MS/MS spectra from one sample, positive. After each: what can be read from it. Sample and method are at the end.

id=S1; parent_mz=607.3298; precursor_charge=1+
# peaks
58.0417 2.0
67.0157 2.3
73.0286 7.3 C3H5O2+
73.0650 4.6 C4H9O+
80.0544 3.6
87.0440 10.4 C4H7O2+
89.0597 56.0 C4H9O2+
90.0631 2.3
102.0674 3.5
117.0906 2.4 C6H13O2+
124.0756 3.4
131.0703 2.1
133.0858 29.7
166.0894 3.4
177.1118 9.7 C8H17O4+
180.1017 60.2
181.1049 2.0
188.1028 2.9
207.0540 1.8
210.1166 2.0
221.1384 3.7 C10H21O5+
283.1752 2.2
287.1391 1.9
301.1537 4.4
303.1690 20.2
315.1330 3.2
317.1496 2.7
447.3474 2.7
482.2278 1.8
591.9755 2.5
607.3298 100.0 C29H51O13+ (precursor)
ID: Ion formula probably C29H51O13+. A better scan would help confirm this. It comes off at 4.1 min.
Ranked candidates for C29H50O13 [M+H]+: O=Cc1ccc(OCCOCCOCCOCCOCCOCCOCCOCCOCCOCCOCCO)cc1 0.15; not listed 0.85

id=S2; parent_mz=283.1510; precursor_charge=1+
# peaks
55.0546 2.6 C4H7+
57.0702 4.9 C4H9+
67.0545 6.3 C5H7+
69.0700 3.6 C5H9+
71.0493 7.8 C4H7O+
71.0857 2.7 C5H11+
81.0699 13.5 C6H9+
83.0102 1.7 C2H4NaO2+
83.0857 3.9 C6H11+
84.9596 2.1
85.0648 15.7 C5H9O+
87.0440 1.7 C4H7O2+
89.0597 41.0 C4H9O2+
95.0855 3.6 C7H11+
97.0647 1.7 C6H9O+
97.1010 2.4 C7H13+
107.0853 2.2 C8H11+
109.1009 1.9 C8H13+
121.1009 2.3 C9H13+
123.1166 7.9 C9H15+
133.0858 18.1
135.1161 2.1 C10H15+
139.1112 1.9 C9H15O+
141.1273 23.6 C9H17O+
149.1320 2.2 C11H17+
163.1095 3.6 C9H16NaO+
177.1122 2.5 C8H17O4+
215.1270 2.3 C11H19O4+
219.0900 3.4
222.1180 5.8
223.1311 11.8 C11H20NaO3+
236.9479 3.7
237.1099 4.0 C11H18NaO4+
239.1484 1.8
259.9648 3.6
283.1503 100.0 C13H24NaO5+ (precursor)
ID: Ion formula probably C13H24NaO5+. It comes off at 4.1 min.

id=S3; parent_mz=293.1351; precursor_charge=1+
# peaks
57.0339 3.5 C3H5O+
67.0545 2.8 C5H7+
79.0543 2.6 C6H7+
81.0700 2.8 C6H9+
84.9598 1.7
85.0648 2.1
91.0541 4.4 C7H7+
93.0699 5.7 C7H9+
95.0854 15.4 C7H11+
96.0889 2.2
107.0856 3.3 C8H11+
108.0808 3.5
109.1012 4.9 C8H13+
119.0852 3.0 C9H11+
133.1011 8.0
137.0960 7.9 C9H13O+
138.0993 1.7
143.1062 2.3 C8H15O2+
151.1118 13.7 C10H15O+
155.1066 5.5 C9H15O2+
168.1019 9.7
211.1319 2.6 C12H19O3+
233.1147 54.4 C12H18NaO3+
234.1177 2.8
257.9679 3.9
293.1354 100.0 C14H22NaO5+ (precursor)
ID: Ion formula probably C14H22NaO5+. It comes off at 4.2 min.

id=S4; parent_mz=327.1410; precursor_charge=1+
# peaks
81.0700 1.7 C6H9+
86.0963 1.2
87.0441 1.3
89.0597 35.6 C4H9O2+
121.0623 11.8 C6H10NaO+
121.1010 1.3
123.0417 4.8 C5H8NaO2+
133.0858 17.3
137.0572 6.4 C6H10NaO2+
164.0807 3.3
177.1123 3.3 C8H17O4+
197.0786 4.5 C8H14NaO4+
327.1415 100.0 C14H24NaO7+ (precursor)
ID: Ion formula probably C14H24NaO7+. Another ion of the same compound would help confirm this. It comes off at 4.1 min.

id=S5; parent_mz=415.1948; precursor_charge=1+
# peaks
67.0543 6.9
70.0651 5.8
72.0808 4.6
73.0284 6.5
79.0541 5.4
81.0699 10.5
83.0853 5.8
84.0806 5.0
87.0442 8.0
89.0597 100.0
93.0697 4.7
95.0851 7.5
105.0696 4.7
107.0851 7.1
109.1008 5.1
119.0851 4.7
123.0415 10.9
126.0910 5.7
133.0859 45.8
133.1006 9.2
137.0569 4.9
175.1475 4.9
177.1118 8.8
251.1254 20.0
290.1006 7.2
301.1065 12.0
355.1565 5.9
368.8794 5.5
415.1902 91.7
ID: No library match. No formula scored well. Low-mass fragments fit 109.1008 C8H13+, 107.0851 C8H11+, 95.0851 C7H11+, 89.0597 C4H9O2+, 87.0442 C4H7O2+, 84.0806 C5H10N+, 83.0853 C6H11+, 81.0699 C6H9+, 79.0541 C6H7+, 73.0284 C3H5O2+, 70.0651 C4H8N+, 67.0543 C5H7+. It comes off at 4.2 min.

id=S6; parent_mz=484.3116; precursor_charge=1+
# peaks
73.0286 3.8
79.0543 4.7 C6H7+
81.0700 6.7 C6H9+
87.0441 4.0
89.0596 17.7 C4H9O2+
107.0854 3.8
109.0645 3.3
121.1012 3.4
133.0857 8.9
139.0364 3.0
139.1113 3.8
145.1010 4.9 C11H13+
229.1433 100.0 C12H21O4+
230.1465 4.7
273.1686 8.8
317.1954 6.0
365.1552 3.3
425.1754 5.7
449.2748 6.4 C22H41O9+
ID: Ion C22H46NO10+, likely [M+NH4]+ of C22H42O10; structure open. It comes off at 4.2 min.
Ranked candidates for C22H42O10 [M+NH4]+: bis[2-[2-(2-hydroxyethoxy)ethoxy]ethyl] decanedioate, O=C(CCCCCCCCC(=O)OCCOCCOCCO)OCCOCCOCCO 0.12; O=C(O)CCCCCCCCC(=O)OCCOCCOCCOCCOCCOCCO (in silico) 0.06; not listed 0.82

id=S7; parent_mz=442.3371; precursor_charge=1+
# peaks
57.0339 7.9 C3H5O+
59.0495 100.0 C3H7O+
115.0752 3.5
117.0909 38.7 C6H13O2+
175.1327 14.6 C9H19O3+
233.1745 4.3 C12H25O4+
ID: [M+NH4]+ of C21H44O8, probably PPG (7), CC(O)COC(C)COC(C)COC(C)COC(C)COC(C)COC(C)CO. Likely class: Organooxygen compounds. It comes off at 4.2 min.
Ranked candidates for C21H44O8 [M+NH4]+: PPG (7), CC(O)COC(C)COC(C)COC(C)COC(C)COC(C)COC(C)CO 0.86; CC(O)COCC(C)OCC(C)OCC(C)OCC(C)OCC(C)OCC(C)O 0.03; not listed 0.11

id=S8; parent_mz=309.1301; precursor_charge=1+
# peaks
55.0547 3.0 C4H7+
59.0495 3.5 C3H7O+
67.0546 1.2 C5H7+
69.0702 1.0
70.0653 0.9
79.0542 1.1
81.0697 3.9 C6H9+
83.0856 2.4 C6H11+
84.0809 1.3
84.9599 2.3
86.0965 1.2
87.0440 1.2 C4H7O2+
89.0599 1.0
93.0698 2.5 C7H9+
95.0856 2.4 C7H11+
101.0598 0.9
107.0855 5.1 C8H11+
109.1012 1.1
121.1011 3.8 C9H13+
122.0960 1.1
126.0912 3.6
149.0963 4.4 C10H13O+
166.0865 2.3
167.1062 4.6 C10H15O2+
183.1209 3.4
215.1278 3.2 C11H19O4+
249.0836 1.1
249.1091 21.8 C12H18NaO4+
250.1123 1.1
258.9365 5.2
268.9215 7.8
286.9318 28.0
290.2112 3.0
291.2131 1.1
304.9409 2.3
309.1300 100.0 C14H22NaO6+ (precursor)
ID: Ion C14H22NaO6+, likely [M+Na]+ of C14H22O6; structure open. It comes off at 4.1 min.

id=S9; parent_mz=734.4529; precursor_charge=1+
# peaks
87.0440 4.7 C4H7O2+
89.0596 33.4 C4H9O2+
97.1011 6.3 C7H13+
125.0959 6.9 C8H13O+
133.0857 18.4
177.1119 4.1 C8H17O4+
215.1277 100.0 C11H19O4+
216.1311 3.8
259.1534 16.4 C13H23O5+
303.1792 10.8 C15H27O6+
347.2061 4.0
ID: Ion C33H68NO16+, likely [M+NH4]+ of C33H64O16; structure open. It comes off at 4.2 min.

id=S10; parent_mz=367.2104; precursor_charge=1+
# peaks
55.0547 5.0 C4H7+
57.0704 12.6 C4H9+
59.0495 9.5 C3H7O+
81.0699 4.9 C6H9+
83.0855 4.8 C6H11+
84.0807 3.1
87.0440 4.2 C4H7O2+
89.0596 4.9 C4H9O2+
95.0854 3.0
101.0595 3.4
115.0755 3.4
126.0913 5.4
133.0860 3.0
161.0596 43.4 C10H9O2+
180.1015 3.2
217.1224 100.0 C14H17O2+
218.1256 6.1
261.1480 3.8
307.1146 7.7
307.1516 4.1
367.2090 40.5 C20H31O6+ (precursor)
ID: Ion formula probably C20H31O6+. It comes off at 4.1 min.

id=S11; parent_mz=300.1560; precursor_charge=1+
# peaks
57.0704 1.4 C4H9+
67.0545 1.2 C5H7+
69.0701 1.2 C5H9+
71.0857 1.1 C5H11+
79.0543 2.4 C6H7+
81.0699 2.6 C6H9+
83.0856 1.8 C6H11+
84.0806 1.0 C5H10N+
84.9597 2.0
86.0966 1.1 C5H12N+
89.0596 16.9
93.0698 3.7 C7H9+
95.0856 2.1 C7H11+
97.0646 1.2 C6H9O+
97.1012 0.6
107.0854 1.4 C8H11+
109.1011 1.6 C8H13+
119.0856 0.7
121.1011 3.9 C9H13+
123.1166 1.4 C9H15+
133.0858 10.2
134.9961 0.6
171.0626 3.8
177.1117 3.3
204.9337 2.4
213.0801 0.7
222.9435 1.1
231.0902 1.5
236.9210 1.2
248.9401 1.8
259.0854 1.2
276.9539 1.3
277.0785 1.5
283.1746 6.1
294.9656 1.2
300.1564 100.0 C16H23NNaO3+ (precursor)
ID: Ion formula probably C16H23NNaO3+. Another ion of the same compound would help confirm this. It comes off at 4.0 min.

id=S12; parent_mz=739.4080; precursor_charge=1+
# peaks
55.0547 1.0 C4H7+
67.0546 4.5 C5H7+
71.0494 1.5 C4H7O+
73.0285 1.3 C3H5O2+
79.0543 6.3 C6H7+
81.0337 5.6 C5H5O+
81.0699 3.7 C6H9+
83.0493 5.3 C5H7O+
87.0442 5.0 C4H7O2+
89.0597 14.3 C4H9O2+
91.0542 3.3 C7H7+
93.0700 3.7 C7H9+
95.0493 1.6 C6H7O+
95.0855 1.5 C7H11+
97.0647 1.9 C6H9O+
105.0699 3.7 C8H9+
107.0488 1.2 C7H7O+
107.0859 1.0 C8H11+
115.0755 1.1 C6H11O2+
119.0857 1.4 C9H11+
129.0705 1.0 C10H9+
131.0856 4.5 C10H11+
133.0860 7.2
133.1012 2.0
135.0804 1.1 C9H11O+
143.0862 1.2 C11H11+
145.1004 1.1 C11H13+
149.0967 1.1 C10H13O+
159.1173 1.0 C12H15+
177.1126 1.0 C8H17O4+
180.1024 4.9
447.1945 1.0
447.3461 1.0 C26H48NaO4+
551.3065 3.2 C26H47O12+
704.9697 1.1
739.4088 100.0 C33H64NaO16+ (precursor)
ID: Ion C33H64NaO16+, likely [M+Na]+ of C33H64O16; structure open. Another ion of the same compound would help confirm this. It comes off at 4.2 min.

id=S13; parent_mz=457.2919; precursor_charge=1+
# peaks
57.0339 1.4 C3H5O+
59.0495 18.8 C3H7O+
60.0529 1.2
73.0286 1.3 C3H5O2+
81.0699 1.2 C6H9+
87.0440 3.0 C4H7O2+
89.0597 6.0
103.0755 2.3 C5H11O2+
107.0852 0.8 C8H11+
113.0595 1.4 C6H9O2+
115.0753 1.6 C6H11O2+
117.0908 2.9 C6H13O2+
131.0702 14.2 C6H11O3+
132.0735 1.7
133.0858 3.2
133.1012 0.7
175.1326 1.0 C9H19O3+
177.1117 0.8
180.1016 0.7
371.0823 0.9
389.0935 3.5
447.3477 1.2
457.2926 100.0 C26H42NaO5+ (precursor)
ID: Ion formula probably C26H42NaO5+. Another ion of the same compound would help confirm this. It comes off at 4.2 min.

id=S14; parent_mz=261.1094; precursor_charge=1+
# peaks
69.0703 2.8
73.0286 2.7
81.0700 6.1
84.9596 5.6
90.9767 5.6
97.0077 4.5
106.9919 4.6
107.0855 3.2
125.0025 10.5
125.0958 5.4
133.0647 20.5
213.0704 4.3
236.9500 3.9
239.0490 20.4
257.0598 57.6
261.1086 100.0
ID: Ion formula probably C13H18NaO4+. Another ion of the same compound would help confirm this. It comes off at 4.1 min.

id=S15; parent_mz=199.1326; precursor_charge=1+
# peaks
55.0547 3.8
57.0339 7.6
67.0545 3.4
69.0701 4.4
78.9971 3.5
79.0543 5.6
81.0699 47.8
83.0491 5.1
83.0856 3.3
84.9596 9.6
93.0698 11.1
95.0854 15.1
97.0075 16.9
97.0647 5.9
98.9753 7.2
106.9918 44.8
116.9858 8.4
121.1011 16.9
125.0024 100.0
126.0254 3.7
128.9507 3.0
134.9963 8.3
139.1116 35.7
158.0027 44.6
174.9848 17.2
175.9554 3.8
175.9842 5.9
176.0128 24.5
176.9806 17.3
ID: Ion formula probably C11H19O3+. Much of the strong signal is not assigned to this ion. It comes off at 4.2 min.

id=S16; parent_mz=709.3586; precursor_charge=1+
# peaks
55.0547 4.3 C4H7+
67.0545 3.4
71.0495 3.2
73.0287 12.4 C3H5O2+
73.0649 6.3 C4H9O+
79.0544 11.2 C6H7+
80.0543 3.3
81.0338 9.9 C5H5O+
81.0699 4.5 C6H9+
83.0492 8.1 C5H7O+
87.0440 27.4 C4H7O2+
89.0596 100.0 C4H9O2+
90.0633 3.9
91.0542 4.3 C7H7+
95.0492 4.0
97.0652 3.9
117.0910 3.5
124.0808 3.4
131.0703 3.5
131.0854 3.8
133.0858 41.3
177.1124 19.1 C8H17O4+
180.1015 5.6
225.1851 15.6 C14H25O2+
262.1248 3.1
447.3482 4.3 C28H47O4+
709.3619 25.0 C31H58NaO16+ (precursor)
ID: Ion C31H58NaO16+, likely [M+Na]+ of C31H58O16; structure open. Likely class: Carboxylic acids and derivatives. Another ion of the same compound would help confirm this. It comes off at 4.2 min.

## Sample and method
Species: Homo sapiens
Acquired on: Q Exactive
Study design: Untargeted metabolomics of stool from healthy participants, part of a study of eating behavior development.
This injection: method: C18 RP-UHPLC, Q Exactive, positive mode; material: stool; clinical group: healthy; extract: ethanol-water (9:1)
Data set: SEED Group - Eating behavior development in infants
